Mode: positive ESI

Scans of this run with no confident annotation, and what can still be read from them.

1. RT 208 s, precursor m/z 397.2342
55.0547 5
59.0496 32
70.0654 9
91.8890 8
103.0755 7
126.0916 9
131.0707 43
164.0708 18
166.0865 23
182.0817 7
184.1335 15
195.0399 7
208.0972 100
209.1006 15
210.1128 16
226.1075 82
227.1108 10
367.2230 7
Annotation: Low-mass fragments fit 131.0707 C6H11O3+, 126.0916 C7H12NO+, 103.0755 C5H11O2+, 70.0654 C4H8N+, 59.0496 C3H7O+. Ranked ion formulas (unconfirmed): C20H33N2O6+ (score 0.26, explains 88%). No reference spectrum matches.

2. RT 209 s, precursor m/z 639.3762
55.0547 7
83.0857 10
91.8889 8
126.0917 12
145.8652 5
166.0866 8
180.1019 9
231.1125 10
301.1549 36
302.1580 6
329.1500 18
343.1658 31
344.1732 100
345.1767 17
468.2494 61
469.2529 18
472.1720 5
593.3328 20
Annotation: Best ion formula, uncertain: C35H51N4O7+. Likely class: Tetrapyrroles and derivatives.
Peaks: 55.0547: C4H7+; 83.0857: C6H11+; 126.0917: C7H12NO+; 166.0866: C9H12NO2+; 180.1019: C10H14NO2+; 231.1125: C13H15N2O2+; 301.1549: C17H21N2O3+; 329.1500: C18H21N2O4+; 343.1658: C19H23N2O4+; 344.1732: C19H24N2O4+•; 468.2494: C26H34N3O5+; 593.3328: C33H45N4O6+ loss of C2H6O

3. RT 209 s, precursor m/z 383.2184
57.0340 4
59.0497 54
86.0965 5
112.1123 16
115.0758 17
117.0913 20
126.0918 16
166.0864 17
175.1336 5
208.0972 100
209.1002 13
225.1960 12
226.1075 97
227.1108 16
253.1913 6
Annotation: Best ion formula, uncertain: C19H31N2O6+. Another ion of the same compound would help confirm this.
Peaks: 57.0340: C3H5O+; 59.0497: C3H7O+; 86.0965: C5H12N+; 112.1123: C7H14N+; 115.0758: C6H11O2+; 117.0913: C6H13O2+; 126.0918: C7H12NO+; 166.0864: C9H12NO2+; 175.1336: C9H19O3+; 208.0972: C11H14NO3+; 225.1960: C13H25N2O+; 226.1075: C11H16NO4+; 253.1913: C14H25N2O2+

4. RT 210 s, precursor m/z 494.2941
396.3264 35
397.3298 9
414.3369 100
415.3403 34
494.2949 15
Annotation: Likely formula C27H43NO5S ([M+H]+, ion C27H44NO5S+).
Peaks: 396.3264: C27H42NO+ loss of H2O4S; 414.3369: C27H44NO2+ loss of SO3; 494.2949: precursor

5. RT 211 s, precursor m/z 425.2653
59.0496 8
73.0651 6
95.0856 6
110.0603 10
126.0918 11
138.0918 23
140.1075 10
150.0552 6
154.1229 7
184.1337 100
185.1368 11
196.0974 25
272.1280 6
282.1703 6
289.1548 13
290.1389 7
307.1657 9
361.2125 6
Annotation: Low-mass fragments fit 154.1229 C9H16NO+, 140.1075 C8H14NO+, 138.0918 C8H12NO+, 126.0918 C7H12NO+, 110.0603 C6H8NO+, 95.0856 C7H11+, 73.0651 C4H9O+, 59.0496 C3H7O+. Ranked ion formulas (unconfirmed): C22H37N2O6+ (score 0.42, explains 82%). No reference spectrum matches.

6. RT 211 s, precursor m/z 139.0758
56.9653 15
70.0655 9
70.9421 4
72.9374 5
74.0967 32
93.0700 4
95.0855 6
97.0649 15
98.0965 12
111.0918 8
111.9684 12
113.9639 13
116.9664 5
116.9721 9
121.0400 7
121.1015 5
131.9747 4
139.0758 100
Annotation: Mass differences fit C2H2O to 97.0649, CO2 to 95.0855, CH2O2 to 93.0700. Low-mass fragments fit 97.0649 C6H9O+, 95.0855 C7H11+, 93.0700 C7H9+, 74.0967 C4H12N+, 70.0655 C4H8N+. Formula: undetermined. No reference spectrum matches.

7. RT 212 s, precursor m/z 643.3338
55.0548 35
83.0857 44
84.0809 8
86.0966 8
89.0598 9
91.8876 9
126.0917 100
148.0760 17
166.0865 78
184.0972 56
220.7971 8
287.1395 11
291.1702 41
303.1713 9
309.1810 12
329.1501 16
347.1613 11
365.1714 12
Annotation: Best ion formula, uncertain: C33H47N4O9+. Another ion of the same compound would help confirm this.
Peaks: 55.0548: C4H7+; 83.0857: C6H11+; 84.0809: C5H10N+; 86.0966: C5H12N+; 126.0917: C7H12NO+; 148.0760: C9H10NO+; 166.0865: C9H12NO2+; 184.0972: C9H14NO3+; 287.1395: C16H19N2O3+; 291.1702: C16H23N2O3+; 303.1713: C17H23N2O3+; 309.1810: C16H25N2O4+; 329.1501: C18H21N2O4+; 347.1613: C18H23N2O5+; 365.1714: C18H25N2O6+

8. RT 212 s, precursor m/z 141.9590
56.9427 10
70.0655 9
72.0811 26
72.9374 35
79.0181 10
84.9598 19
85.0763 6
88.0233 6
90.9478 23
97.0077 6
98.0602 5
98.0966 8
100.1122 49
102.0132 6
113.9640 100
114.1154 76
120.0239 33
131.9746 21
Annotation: Reads as inorganic or metal-containing ion.
